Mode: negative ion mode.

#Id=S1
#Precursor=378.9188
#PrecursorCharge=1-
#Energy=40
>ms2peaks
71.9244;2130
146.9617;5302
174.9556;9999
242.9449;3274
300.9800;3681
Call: Reads as inorganic or metal-containing ion. Eluted at 4.2 min.

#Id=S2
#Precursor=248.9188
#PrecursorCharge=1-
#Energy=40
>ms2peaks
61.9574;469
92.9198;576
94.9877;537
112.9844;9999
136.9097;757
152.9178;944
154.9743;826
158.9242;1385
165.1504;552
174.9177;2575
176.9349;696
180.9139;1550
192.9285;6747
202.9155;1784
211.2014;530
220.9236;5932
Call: Reads as inorganic or metal-containing ion. The spectrum may be mixed. Eluted at 4.2 min.

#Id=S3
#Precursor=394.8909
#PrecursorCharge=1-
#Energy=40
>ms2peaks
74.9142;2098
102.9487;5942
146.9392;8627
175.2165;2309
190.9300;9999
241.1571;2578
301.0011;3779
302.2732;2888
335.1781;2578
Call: Reads as inorganic or metal-containing ion. Eluted at 4.2 min.

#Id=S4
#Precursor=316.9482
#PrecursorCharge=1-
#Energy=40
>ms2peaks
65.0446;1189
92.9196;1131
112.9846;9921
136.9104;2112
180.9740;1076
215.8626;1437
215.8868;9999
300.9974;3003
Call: Reads as inorganic or metal-containing ion. Eluted at 4.2 min.

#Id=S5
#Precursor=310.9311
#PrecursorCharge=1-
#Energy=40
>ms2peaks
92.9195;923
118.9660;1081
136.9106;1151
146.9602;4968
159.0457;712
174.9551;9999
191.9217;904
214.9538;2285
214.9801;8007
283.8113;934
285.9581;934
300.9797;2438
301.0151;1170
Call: Reads as inorganic or metal-containing ion. Eluted at 4.2 min.

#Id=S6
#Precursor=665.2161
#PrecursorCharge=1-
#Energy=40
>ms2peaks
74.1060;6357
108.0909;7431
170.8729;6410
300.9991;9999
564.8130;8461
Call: Best ion formula, uncertain: C38H29N6O6-. Much of the strong signal is not assigned to this ion. Eluted at 4.2 min.

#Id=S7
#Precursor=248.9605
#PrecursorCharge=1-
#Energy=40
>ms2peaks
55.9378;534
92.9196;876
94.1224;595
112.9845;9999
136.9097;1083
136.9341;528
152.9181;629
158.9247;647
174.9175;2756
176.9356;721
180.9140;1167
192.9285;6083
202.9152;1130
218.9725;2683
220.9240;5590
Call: Reads as inorganic or metal-containing ion. Eluted at 4.2 min.

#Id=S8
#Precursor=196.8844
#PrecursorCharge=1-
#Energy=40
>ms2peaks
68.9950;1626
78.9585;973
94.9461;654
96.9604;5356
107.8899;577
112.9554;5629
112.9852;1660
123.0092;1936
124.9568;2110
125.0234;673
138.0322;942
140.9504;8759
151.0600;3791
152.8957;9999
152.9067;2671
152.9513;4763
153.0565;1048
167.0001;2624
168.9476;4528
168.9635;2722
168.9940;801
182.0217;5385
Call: Reads as inorganic or metal-containing ion. The spectrum may be mixed. Eluted at 4.2 min.

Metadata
Species: Triticum aestivum
Acquired on: Thermo Q Exactive HF-X Orbitrap
Preparation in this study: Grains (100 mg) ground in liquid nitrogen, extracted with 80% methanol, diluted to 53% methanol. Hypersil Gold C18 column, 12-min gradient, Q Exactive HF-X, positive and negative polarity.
Sample: strain: Zhengmai 7698; method: negative polarity, C18; extract: 80% methanol; material: grain; chromatography: Reversed phase; Thermo Hypersil GOLD C18 (100 x 2.1mm, 1.9um)
Data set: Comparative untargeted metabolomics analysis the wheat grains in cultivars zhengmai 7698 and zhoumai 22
